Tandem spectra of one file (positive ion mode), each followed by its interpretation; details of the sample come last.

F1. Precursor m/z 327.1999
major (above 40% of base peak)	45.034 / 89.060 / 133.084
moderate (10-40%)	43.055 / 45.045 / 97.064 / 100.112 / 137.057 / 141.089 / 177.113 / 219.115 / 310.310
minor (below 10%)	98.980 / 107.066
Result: [M+H]+ of C14H30O8, probably heptaethylene glycol, OCCOCCOCCOCCOCCOCCOCCO. Likely class: Organooxygen compounds.
Structure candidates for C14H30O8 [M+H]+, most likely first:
  heptaethylene glycol, OCCOCCOCCOCCOCCOCCOCCO, p=85%
  other, p=15%
Peak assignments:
  43.055 = C3H7+
  45.034 = C2H5O+
  89.060 = C4H9O2+
  97.064 = C6H9O+
  133.084 = C6H13O3+
  177.113 = C8H17O4+

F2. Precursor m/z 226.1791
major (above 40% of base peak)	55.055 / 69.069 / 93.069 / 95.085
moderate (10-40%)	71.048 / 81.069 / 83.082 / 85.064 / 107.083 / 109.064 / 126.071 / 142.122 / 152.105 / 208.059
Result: Ion formula probably C13H24NO2+.
Peak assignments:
  55.055 = C4H7+
  69.069 = C5H9+
  71.048 = C4H7O+
  81.069 = C6H9+
  85.064 = C5H9O+
  93.069 = C7H9+
  95.085 = C7H11+
  109.064 = C7H9O+
  142.122 = C8H16NO+ loss of C5H8O
  152.105 = C9H14NO+ loss of C4H10O

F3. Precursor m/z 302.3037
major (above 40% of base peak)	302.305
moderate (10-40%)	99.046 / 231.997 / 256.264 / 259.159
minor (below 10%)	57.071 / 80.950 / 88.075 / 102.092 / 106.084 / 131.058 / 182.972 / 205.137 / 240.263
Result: Ion formula C18H40NO2+; adduct and structure open.

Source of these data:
Sample origin: Homo sapiens
Mass spectrometer: 6545 Q-TOF LC/MS
Project: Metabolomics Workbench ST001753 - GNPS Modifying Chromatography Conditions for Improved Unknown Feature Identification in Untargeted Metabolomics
